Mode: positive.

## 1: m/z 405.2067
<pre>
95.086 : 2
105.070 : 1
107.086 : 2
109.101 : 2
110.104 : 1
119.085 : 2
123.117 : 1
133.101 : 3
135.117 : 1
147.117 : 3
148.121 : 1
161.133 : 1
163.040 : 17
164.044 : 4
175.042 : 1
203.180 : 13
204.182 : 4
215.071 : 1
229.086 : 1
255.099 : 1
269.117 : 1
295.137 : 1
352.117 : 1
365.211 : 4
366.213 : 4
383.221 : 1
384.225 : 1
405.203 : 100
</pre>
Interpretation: Best ion formula, uncertain: C24H30NaO4+. Elutes at 11.5 min.
Chance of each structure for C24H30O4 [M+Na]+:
CC1=CCC2C(C)(C)C(O)CCC2(C)C1COc1ccc2ccc(=O)oc2c1 12%
Farnesiferol B, C=C1CCC(O)C(C)(C)C1CCC(C)=CCOc1ccc2ccc(=O)oc2c1 4%
none of these 84%

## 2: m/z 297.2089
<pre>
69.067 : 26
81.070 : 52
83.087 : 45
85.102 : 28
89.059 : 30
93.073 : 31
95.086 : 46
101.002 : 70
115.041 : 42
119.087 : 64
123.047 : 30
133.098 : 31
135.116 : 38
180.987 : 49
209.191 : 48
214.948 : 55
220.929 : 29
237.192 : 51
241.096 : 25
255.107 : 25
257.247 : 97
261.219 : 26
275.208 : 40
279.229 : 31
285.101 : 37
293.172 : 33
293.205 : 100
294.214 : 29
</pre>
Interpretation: The ion is C17H29O4+. This scan alone may not settle the call. Some main peaks are unassigned, so the spectrum may be mixed. Elutes at 10.9 min.

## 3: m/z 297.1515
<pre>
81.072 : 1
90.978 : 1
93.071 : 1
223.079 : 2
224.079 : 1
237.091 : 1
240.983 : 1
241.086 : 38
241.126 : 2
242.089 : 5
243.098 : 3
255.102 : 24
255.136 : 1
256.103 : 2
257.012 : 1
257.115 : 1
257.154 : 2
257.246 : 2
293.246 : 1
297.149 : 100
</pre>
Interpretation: Best ion formula, uncertain: C19H21O3+. This scan alone may not settle the call. Elutes at 12.0 min.

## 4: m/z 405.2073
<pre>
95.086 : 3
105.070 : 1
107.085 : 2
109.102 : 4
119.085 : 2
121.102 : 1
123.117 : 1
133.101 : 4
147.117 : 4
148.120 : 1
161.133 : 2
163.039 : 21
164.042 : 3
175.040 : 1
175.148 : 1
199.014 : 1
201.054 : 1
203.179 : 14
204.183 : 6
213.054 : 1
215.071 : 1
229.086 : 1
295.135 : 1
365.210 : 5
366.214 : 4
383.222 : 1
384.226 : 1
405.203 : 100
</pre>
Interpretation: Fragments: 203.179 C15H23+, 163.039 C9H7O3+. Best ion formula, uncertain: C24H30NaO4+. Elutes at 11.5 min.
Chance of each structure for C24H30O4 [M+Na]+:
CC1=CCC2C(C)(C)C(O)CCC2(C)C1COc1ccc2ccc(=O)oc2c1 12%
Farnesiferol B, C=C1CCC(O)C(C)(C)C1CCC(C)=CCOc1ccc2ccc(=O)oc2c1 4%
none of these 84%

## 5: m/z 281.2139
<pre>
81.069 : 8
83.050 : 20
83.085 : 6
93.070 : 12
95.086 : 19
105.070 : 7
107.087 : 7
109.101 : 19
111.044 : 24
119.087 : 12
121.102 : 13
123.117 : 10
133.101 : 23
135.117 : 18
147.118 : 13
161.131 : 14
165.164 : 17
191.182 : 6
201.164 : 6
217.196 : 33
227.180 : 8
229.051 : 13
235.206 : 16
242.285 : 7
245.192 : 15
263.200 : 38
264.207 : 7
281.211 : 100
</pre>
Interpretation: The ion is C17H29O3+. Elutes at 11.2 min.

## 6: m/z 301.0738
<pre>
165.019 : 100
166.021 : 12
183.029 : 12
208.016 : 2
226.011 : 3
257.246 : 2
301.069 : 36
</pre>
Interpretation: Best ion formula, uncertain: C16H13O6+. This scan alone may not settle the call. Elutes at 11.1 min.

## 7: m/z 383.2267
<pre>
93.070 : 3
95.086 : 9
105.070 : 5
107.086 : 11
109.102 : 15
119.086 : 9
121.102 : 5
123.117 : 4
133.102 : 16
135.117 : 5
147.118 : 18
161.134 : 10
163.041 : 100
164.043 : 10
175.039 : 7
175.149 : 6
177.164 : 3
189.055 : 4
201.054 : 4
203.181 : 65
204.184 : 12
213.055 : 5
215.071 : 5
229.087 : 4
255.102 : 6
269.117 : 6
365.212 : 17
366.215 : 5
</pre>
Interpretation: Fragment formulas: 365.212 C24H29O3+, 147.118 C11H15+, 133.102 C10H13+, 109.102 C8H13+. The ion is C24H31O4+. Elutes at 11.5 min.

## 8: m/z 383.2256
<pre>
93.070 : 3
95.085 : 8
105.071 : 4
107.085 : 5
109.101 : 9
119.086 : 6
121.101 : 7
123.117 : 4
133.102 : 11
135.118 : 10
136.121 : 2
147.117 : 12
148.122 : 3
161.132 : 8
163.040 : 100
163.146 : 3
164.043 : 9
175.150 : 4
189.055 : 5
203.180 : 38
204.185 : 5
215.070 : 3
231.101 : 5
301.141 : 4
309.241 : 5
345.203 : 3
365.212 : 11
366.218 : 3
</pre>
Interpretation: Peaks explained: 203.180 C15H23+, 163.040 C9H7O3+, 147.117 C11H15+. [M+H]+ of C24H30O4; probably C=C1CCC2C(C)(C)C(O)CCC2(C)C1COc1ccc2ccc(=O)oc2c1 or a near isomer. Class: Coumarins and derivatives. Elutes at 11.7 min.
Chance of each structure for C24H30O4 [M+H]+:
C=C1CCC2C(C)(C)C(O)CCC2(C)C1COc1ccc2ccc(=O)oc2c1 29%
Farnesiferol B, C=C1CCC(O)C(C)(C)C1CCC(C)=CCOc1ccc2ccc(=O)oc2c1 15%
C=C1CC(C)(C)C2CC(O)CCC2(C)C1COc1ccc2ccc(=O)oc2c1 7%
CC1=CC2C(C)(C)CC(O)CC2(C)CC1COc1ccc2ccc(=O)oc2c1 4%
CC1=CCC2C(CCC(O)C2(C)C)C1(C)COc1ccc2ccc(=O)oc2c1 4%
none of these 41%

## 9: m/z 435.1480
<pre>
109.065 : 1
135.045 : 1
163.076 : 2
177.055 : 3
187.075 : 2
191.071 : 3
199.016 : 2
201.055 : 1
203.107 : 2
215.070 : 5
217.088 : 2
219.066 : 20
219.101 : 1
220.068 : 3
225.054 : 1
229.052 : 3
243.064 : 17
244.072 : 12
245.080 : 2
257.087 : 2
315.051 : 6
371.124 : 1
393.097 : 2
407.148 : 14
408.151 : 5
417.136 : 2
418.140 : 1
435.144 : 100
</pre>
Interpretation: Main product ions: 243.064 C14H11O4+, 219.066 C12H11O4+. Best ion formula, uncertain: C25H23O7+. Elutes at 11.3 min.

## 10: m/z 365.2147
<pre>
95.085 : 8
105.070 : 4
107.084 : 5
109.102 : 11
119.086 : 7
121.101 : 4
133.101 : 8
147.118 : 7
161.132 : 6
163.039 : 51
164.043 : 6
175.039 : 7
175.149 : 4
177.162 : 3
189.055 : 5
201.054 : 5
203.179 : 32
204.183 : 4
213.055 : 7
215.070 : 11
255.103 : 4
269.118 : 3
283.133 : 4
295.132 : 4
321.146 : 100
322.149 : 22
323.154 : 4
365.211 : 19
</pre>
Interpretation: Fragments: 215.070 C13H11O3+, 203.179 C15H23+, 163.039 C9H7O3+, 133.101 C10H13+, 109.102 C8H13+, 95.085 C7H11+. Best ion formula, uncertain: C24H29O3+. Elutes at 11.6 min.

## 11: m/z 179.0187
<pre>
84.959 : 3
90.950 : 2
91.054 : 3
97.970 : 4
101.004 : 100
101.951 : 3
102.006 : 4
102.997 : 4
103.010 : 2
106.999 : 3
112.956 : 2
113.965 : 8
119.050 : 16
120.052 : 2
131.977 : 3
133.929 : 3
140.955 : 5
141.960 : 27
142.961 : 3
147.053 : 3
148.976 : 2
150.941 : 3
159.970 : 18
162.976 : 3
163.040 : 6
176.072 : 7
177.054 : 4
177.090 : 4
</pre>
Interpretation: The ion is C4H12NaO2S2+. This scan alone may not settle the call. Elutes at 11.1 min.

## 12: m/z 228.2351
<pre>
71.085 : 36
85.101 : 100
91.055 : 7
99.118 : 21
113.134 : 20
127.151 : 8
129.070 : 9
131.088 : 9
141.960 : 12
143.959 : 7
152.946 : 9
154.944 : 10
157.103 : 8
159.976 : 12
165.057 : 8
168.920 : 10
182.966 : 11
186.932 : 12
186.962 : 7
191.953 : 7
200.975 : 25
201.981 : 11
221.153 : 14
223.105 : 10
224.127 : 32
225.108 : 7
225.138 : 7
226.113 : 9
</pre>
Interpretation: The ion is C14H30NO+. This scan alone may not settle the call. Elutes at 12.1 min.

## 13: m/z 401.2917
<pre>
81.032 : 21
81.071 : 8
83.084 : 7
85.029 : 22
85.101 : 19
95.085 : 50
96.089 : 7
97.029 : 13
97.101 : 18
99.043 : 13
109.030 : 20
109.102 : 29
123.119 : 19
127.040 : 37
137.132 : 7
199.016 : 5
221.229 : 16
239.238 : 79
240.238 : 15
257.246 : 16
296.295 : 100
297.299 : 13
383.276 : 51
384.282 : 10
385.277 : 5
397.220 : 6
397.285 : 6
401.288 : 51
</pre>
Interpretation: Mass differences fit C6H10O5 to 239.238. Low-mass fragments fit 127.040 C6H7O3+, 109.102 C8H13+, 95.085 C7H11+. Elutes at 11.0 min.

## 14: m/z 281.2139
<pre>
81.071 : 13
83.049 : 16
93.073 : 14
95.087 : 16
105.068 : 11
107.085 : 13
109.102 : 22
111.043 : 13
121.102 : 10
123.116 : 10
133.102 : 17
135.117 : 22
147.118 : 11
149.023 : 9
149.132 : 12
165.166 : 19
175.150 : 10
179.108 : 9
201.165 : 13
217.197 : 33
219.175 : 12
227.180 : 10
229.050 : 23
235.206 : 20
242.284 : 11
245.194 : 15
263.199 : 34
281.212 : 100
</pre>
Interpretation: Best ion formula, uncertain: C17H29O3+. This scan alone may not settle the call. Elutes at 11.2 min.

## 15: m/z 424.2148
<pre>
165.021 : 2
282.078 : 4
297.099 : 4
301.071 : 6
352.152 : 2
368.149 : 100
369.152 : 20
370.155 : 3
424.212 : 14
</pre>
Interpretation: Ion C25H30NO5+, likely [M+H]+ of C25H29NO5; structure open. Elutes at 11.9 min.

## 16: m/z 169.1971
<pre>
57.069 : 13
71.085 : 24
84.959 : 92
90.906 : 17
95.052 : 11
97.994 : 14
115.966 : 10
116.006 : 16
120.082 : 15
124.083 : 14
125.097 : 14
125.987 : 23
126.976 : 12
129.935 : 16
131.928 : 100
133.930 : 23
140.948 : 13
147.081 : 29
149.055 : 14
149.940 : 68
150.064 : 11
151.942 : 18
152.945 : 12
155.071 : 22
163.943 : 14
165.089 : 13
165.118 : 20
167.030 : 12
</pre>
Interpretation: No confident match or formula. Elutes at 12.1 min.

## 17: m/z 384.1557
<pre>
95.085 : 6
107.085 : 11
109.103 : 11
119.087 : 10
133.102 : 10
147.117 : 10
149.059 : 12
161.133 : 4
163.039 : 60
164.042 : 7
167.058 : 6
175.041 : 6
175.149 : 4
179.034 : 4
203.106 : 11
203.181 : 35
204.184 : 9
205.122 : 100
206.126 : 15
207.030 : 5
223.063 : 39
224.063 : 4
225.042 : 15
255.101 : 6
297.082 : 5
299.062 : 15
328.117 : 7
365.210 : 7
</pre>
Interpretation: Low-mass fragments fit 147.117 C11H15+, 133.102 C10H13+, 107.085 C8H11+. Elutes at 11.6 min.

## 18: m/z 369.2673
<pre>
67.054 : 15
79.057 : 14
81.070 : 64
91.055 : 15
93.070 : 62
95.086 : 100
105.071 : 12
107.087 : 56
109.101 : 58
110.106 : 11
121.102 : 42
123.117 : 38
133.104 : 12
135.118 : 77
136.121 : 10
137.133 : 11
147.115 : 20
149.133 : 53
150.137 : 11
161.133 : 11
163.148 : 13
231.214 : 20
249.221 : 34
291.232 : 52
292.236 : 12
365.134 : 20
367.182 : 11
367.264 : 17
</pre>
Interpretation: Fragment formulas: 95.086 C7H11+, 93.070 C7H9+, 81.070 C6H9+. Ion C21H37O5+, likely [M+H]+ of C21H36O5; structure open. Elutes at 11.8 min.
Chance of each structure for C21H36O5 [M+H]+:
1,4r-diacetoxy-2r-hydroxy-n-heptadec-16-yne, C#CCCCCCCCCCCCC(CC(O)COC(C)=O)OC(C)=O 14%
none of these 86%

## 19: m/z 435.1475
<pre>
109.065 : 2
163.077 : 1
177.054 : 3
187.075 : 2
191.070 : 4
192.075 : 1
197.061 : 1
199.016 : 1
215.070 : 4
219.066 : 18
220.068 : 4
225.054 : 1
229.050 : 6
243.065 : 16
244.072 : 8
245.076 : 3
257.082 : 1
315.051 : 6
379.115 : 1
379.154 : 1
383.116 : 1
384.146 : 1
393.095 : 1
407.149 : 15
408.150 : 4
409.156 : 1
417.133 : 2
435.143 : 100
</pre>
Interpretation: Peaks explained: 407.149 C24H23O6+, 315.051 C16H11O7+, 243.065 C14H11O4+, 219.066 C12H11O4+. Best ion formula, uncertain: C25H23O7+. Elutes at 11.3 min.

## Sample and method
Mass spectrometer: Maxis II HD Bruker q-TOF
Method: filtering window 10 Da
Material: NIH natural products library plate 15
Project: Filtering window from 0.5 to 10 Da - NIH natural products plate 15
Tags: Spectral libraries, Filtering windows, NIH
Accession: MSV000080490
